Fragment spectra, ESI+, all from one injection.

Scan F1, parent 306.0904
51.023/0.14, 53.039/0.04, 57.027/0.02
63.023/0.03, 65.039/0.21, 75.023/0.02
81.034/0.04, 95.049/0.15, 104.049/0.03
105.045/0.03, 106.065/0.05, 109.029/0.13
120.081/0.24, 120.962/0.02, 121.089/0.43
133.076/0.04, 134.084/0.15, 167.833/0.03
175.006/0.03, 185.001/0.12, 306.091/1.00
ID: Likely 4-[[4-(dimethylamino)phenyl]diazenyl]benzenesulfonic acid, CN(C)c1ccc(N=Nc2ccc(S(=O)(=O)O)cc2)cc1 (C14H15N3O3S, [M+H]+). Likely class: Organonitrogen compounds. Retention time: 451 s.
Structure candidates for C14H15N3O3S [M+H]+, most likely first: 4-[[4-(dimethylamino)phenyl]diazenyl]benzenesulfonic acid, CN(C)c1ccc(N=Nc2ccc(S(=O)(=O)O)cc2)cc1: 0.74; none of these: 0.26
Annotated peaks: m/z 51.023 C4H3+; m/z 53.039 C4H5+; m/z 63.023 C5H3+; m/z 65.039 C5H5+; m/z 81.034 C5H5O+; m/z 95.049 C6H7O+; m/z 104.049 C7H6N+; m/z 105.045 C6H5N2+; m/z 106.065 C7H8N+; m/z 109.029 C6H5O2+; m/z 120.081 C8H10N+; m/z 121.089 C8H11N+•; m/z 133.076 C8H9N2+; m/z 134.084 C8H10N2+•; m/z 185.001 C6H5N2O3S+; m/z 306.091 precursor

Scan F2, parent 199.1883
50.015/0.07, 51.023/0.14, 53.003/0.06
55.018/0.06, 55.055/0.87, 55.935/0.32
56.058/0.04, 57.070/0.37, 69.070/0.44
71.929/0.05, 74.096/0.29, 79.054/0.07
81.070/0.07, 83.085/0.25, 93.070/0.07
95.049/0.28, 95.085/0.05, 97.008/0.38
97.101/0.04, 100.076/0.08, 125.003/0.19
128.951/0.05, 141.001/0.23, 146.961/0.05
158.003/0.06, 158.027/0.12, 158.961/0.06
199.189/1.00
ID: Ion C12H24NO+, likely [M+H]+ of C12H23NO; structure open. What was isolated is the M+1 isotope of that ion. Retention time: 449 s.

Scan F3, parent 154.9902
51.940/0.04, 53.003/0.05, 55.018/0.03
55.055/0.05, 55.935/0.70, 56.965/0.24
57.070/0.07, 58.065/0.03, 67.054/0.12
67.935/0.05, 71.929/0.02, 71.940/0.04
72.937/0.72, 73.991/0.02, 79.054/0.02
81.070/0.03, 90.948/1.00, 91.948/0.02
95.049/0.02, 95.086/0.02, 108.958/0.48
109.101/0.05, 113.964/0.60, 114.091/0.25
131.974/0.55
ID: Likely inorganic or metal-containing ion. Retention time: 453 s.

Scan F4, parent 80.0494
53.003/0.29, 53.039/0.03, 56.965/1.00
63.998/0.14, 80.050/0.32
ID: Best ion formula, uncertain: C5H6N+. This spectrum alone may not be enough to confirm it. Much of the strong signal is not assigned to this ion. Retention time: 452 s.

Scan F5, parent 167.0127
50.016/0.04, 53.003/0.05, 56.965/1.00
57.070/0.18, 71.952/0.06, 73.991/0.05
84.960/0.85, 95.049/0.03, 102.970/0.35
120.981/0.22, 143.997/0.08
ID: Likely inorganic or metal-containing ion. Retention time: 452 s.

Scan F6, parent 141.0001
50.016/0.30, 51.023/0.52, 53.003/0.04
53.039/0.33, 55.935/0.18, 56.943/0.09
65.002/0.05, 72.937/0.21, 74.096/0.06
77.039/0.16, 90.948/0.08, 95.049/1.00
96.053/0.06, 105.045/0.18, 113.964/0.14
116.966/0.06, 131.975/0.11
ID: Ion formula C6H5O2S+; adduct and structure open. Possibly formed in the source. Much of the strong signal is not assigned to this ion. Retention time: 450 s.

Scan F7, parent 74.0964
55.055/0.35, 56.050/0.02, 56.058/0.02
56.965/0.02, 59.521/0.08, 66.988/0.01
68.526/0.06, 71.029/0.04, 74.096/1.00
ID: Best ion formula, uncertain: C4H12N+. Retention time: 454 s.

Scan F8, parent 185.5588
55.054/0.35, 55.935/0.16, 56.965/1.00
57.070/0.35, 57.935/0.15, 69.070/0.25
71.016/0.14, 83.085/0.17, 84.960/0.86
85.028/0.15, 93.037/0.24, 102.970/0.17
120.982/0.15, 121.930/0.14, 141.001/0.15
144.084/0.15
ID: No confident formula. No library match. Retention time: 449 s.

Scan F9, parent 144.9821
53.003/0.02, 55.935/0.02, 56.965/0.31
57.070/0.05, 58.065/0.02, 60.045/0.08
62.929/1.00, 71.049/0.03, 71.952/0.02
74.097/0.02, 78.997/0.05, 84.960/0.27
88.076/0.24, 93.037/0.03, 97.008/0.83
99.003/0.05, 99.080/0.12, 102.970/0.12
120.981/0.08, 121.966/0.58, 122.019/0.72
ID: Likely inorganic or metal-containing ion. This scan alone may not settle the call. Retention time: 453 s.

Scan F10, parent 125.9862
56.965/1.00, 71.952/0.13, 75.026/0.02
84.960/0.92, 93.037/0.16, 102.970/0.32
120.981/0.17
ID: Likely inorganic or metal-containing ion. Retention time: 452 s.

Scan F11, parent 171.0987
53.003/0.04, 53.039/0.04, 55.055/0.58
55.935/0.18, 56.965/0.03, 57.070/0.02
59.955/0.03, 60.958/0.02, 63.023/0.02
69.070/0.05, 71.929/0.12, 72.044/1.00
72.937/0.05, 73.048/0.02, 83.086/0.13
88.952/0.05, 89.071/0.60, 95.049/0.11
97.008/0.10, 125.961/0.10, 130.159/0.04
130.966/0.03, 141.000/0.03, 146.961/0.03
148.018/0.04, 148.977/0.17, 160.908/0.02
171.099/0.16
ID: Small ions: 95.049 C6H7O+. No confident formula. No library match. Retention time: 448 s.

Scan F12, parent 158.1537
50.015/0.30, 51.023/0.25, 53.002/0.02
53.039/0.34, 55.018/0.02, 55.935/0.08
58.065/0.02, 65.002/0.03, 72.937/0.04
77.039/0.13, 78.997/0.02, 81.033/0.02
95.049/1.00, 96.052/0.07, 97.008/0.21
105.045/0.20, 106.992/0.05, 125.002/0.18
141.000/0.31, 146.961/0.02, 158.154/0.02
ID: Best ion formula, uncertain: C9H20NO+. This spectrum alone may not be enough to confirm it. Much of the strong signal is not assigned to this ion. Retention time: 448 s.

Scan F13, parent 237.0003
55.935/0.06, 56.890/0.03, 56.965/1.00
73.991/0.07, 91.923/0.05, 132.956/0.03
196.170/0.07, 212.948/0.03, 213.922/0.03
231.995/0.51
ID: Probably not a sample metabolite as such: calcium adduct ion, CaC8H9N2O2S+. Retention time: 450 s.

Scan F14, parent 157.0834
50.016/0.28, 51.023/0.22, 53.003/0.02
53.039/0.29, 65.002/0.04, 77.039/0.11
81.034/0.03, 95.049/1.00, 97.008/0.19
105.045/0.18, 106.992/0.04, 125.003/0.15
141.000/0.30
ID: Best ion formula, uncertain: C6H14NaO3+. This spectrum alone may not be enough to confirm it. Retention time: 454 s.

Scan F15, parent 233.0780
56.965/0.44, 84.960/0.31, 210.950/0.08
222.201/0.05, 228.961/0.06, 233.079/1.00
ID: Likely inorganic or metal-containing ion. This scan alone may not settle the call. Retention time: 448 s.

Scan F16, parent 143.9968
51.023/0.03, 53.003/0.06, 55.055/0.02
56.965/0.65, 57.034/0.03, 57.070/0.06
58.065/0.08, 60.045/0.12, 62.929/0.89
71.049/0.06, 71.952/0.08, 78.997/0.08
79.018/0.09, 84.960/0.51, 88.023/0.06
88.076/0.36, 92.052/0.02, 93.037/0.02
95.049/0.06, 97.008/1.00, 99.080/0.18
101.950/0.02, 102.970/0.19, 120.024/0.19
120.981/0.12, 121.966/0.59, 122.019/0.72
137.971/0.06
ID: Likely inorganic or metal-containing ion. This scan alone may not settle the call. Retention time: 454 s.

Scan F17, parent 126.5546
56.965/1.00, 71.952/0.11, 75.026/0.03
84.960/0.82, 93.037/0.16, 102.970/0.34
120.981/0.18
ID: Likely inorganic or metal-containing ion. Retention time: 453 s.

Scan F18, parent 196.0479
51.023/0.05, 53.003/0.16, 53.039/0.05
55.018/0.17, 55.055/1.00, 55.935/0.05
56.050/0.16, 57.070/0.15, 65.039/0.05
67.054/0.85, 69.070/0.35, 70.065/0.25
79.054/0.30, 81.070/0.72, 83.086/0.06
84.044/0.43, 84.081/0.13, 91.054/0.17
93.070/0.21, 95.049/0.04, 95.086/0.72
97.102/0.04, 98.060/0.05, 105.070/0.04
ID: Small ions: 91.054 C7H7+, 84.044 C4H6NO+, 65.039 C5H5+, 56.050 C3H6N+, 55.018 C3H3O+. Commonly read as 91.054 (benzyl or tropylium), 84.044 (glutamate or glutamine fragment), though other structures fit. No confident formula. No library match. Retention time: 450 s.

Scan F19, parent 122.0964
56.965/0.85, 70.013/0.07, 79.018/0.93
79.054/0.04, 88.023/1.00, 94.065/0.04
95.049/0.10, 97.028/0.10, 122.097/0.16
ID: Best ion formula, uncertain: C8H12N+. This scan alone may not settle the call. Much of the strong signal is not assigned to this ion. Retention time: 452 s.

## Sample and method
Sample origin: Homo sapiens
Acquired on: Q Exactive
Material: plasma
Clinical group: first episode psychosis
Project: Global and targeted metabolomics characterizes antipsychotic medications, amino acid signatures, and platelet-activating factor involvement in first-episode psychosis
